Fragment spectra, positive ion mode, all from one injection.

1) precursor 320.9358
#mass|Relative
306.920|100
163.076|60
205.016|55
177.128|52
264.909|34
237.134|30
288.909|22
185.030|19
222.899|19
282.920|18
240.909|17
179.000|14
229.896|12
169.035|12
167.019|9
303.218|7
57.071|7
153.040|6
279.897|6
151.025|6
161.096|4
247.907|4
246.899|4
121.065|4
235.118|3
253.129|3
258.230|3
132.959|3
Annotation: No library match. Formula: undetermined. Losses from the precursor: CH4O to 288.909. Small ions: 57.071 C4H9+. It comes off at 706 s.

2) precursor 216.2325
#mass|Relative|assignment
198.222|100|C13H28N+ loss of H2O
216.233|83|precursor
83.086|22|C6H11+
69.071|21|C5H9+
97.102|20|C7H13+
155.975|17|
132.959|12|
173.985|9|
111.117|8|C8H15+
55.055|7|C4H7+
163.148|7|
150.969|6|
111.985|6|
181.159|4|
57.071|3|
71.086|2|
92.053|2|
176.147|2|
95.086|2|
192.980|1|
85.102|1|
70.959|1|
198.108|1|
89.031|1|
136.849|1|
Annotation: Tentatively the lipid SPB 13:0;O (C13H29NO, [M+H]+). Estimated probability 0.56. It comes off at 715 s.

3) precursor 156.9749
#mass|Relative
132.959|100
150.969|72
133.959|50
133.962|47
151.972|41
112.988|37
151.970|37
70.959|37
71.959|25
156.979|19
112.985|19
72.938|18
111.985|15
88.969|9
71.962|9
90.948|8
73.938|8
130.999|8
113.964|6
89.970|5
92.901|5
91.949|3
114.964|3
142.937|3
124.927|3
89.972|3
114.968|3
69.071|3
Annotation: Reads as inorganic or metal-containing ion. Estimated probability 0.80. It comes off at 708 s.

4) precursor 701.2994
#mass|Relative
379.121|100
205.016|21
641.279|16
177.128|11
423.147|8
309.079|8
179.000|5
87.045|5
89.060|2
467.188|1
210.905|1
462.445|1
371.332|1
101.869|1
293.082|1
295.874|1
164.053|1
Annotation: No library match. Candidate ion formulas, none certain: C36H44F3N4O5S+, score 0.42. Losses from the precursor: C2H4O2 to 641.279. It comes off at 718 s.

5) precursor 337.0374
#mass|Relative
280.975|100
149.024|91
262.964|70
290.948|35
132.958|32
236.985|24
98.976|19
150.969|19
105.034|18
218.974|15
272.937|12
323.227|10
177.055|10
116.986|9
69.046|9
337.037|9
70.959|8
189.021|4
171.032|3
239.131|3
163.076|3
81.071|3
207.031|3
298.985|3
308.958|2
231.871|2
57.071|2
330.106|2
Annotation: Reads as inorganic or metal-containing ion. Estimated probability 0.65. It comes off at 717 s.

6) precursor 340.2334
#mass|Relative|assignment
111.117|100|C8H15+
69.071|54|C5H9+
71.086|38|C5H11+
57.071|21|C4H9+
143.143|13|C9H19O+
302.884|13|
160.170|11|C9H22NO+
284.873|7|
148.961|4|
189.817|4|
170.902|3|
329.259|3|
97.860|3|
57.927|3|
53.894|3|
51.074|3|
Annotation: Tentative composition C15H34NO7+. Estimated probability 0.64. It comes off at 704 s.

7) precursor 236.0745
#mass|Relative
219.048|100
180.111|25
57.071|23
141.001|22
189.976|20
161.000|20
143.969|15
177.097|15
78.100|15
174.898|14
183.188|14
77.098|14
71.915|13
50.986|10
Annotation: Composition C12H14NO2S+; not identified further. It comes off at 712 s.

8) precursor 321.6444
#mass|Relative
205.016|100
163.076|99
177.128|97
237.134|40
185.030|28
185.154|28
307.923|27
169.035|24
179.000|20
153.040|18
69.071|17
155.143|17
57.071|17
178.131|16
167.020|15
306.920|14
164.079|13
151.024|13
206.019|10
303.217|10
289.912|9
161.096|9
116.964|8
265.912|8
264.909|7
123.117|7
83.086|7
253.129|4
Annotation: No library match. Formula: undetermined. Small ions: 83.086 C6H11+, 69.071 C5H9+, 57.071 C4H9+. It comes off at 706 s.

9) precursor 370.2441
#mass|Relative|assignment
111.117|100|C8H15+
69.071|57|C5H9+
71.086|28|C5H11+
57.071|21|C4H9+
143.143|21|C9H19O+
113.133|10|C8H17+
160.170|5|C9H22NO+
191.165|4|C10H23O3+
103.039|4|
61.029|3|
147.095|3|
237.909|3|
79.980|2|
146.082|2|
Annotation: Tentative composition C16H36NO8+. Estimated probability 0.60. It comes off at 710 s.

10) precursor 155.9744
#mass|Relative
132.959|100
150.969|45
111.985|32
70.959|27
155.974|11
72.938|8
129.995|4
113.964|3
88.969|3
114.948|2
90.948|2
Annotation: Reads as inorganic or metal-containing ion. Estimated probability 0.80. It comes off at 716 s.

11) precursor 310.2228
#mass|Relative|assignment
292.163|100|
111.117|87|C8H15+
69.071|54|C5H9+
71.086|48|C5H11+
57.071|41|C4H9+
246.157|15|
143.144|14|C9H19O+
265.181|12|
281.913|10|
275.275|10|
255.032|9|
160.169|8|C9H22NO+
170.208|8|
82.066|7|C5H8N+
273.020|7|
97.065|7|C6H9O+
56.040|7|
151.019|6|
Annotation: Tentative composition C14H32NO6+. This ion alone may not settle the call. Estimated probability 0.70. It comes off at 710 s.

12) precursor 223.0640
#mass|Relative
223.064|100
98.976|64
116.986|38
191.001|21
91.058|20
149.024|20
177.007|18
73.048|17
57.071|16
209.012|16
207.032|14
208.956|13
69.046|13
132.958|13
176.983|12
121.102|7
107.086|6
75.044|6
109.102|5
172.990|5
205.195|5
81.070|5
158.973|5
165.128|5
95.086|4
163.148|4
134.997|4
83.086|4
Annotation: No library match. Formula: undetermined. Small ions: 107.086 C8H11+, 95.086 C7H11+, 83.086 C6H11+, 81.070 C6H9+, 75.044 C3H7O2+, 69.046 C3H5N2+. It comes off at 705 s.

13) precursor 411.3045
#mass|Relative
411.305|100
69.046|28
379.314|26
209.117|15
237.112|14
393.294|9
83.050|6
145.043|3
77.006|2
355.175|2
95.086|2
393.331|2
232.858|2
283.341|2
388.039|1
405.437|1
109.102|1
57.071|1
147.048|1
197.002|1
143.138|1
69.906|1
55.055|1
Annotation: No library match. Formula: undetermined. Losses from the precursor: H2O to 393.294. Small ions: 109.102 C8H13+, 95.086 C7H11+, 83.050 C5H7O+, 69.046 C3H5N2+, 57.071 C4H9+. It comes off at 704 s.

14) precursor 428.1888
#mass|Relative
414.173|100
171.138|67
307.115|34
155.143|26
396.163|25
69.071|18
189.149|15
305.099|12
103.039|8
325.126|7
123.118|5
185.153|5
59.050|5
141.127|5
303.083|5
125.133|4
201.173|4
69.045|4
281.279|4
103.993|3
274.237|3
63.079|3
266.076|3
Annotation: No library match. Formula: undetermined. Losses from the precursor: CH4O to 396.163. Small ions: 123.118 C9H15+, 103.039 C4H7O3+, 69.071 C5H9+. It comes off at 715 s.

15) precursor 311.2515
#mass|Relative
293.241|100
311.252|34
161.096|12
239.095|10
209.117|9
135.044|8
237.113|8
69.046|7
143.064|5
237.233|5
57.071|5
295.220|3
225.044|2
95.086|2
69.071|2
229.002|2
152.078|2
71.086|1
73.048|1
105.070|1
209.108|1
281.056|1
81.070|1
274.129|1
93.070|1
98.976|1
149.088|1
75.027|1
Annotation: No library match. Formula: undetermined. Losses from the precursor: H2O to 293.241. Small ions: 69.046 C3H5N2+. It comes off at 714 s.

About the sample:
MS platform: Q Exactive
Sample metadata: run type: blank
Project: Tiny Earth JGI strains Batch 1
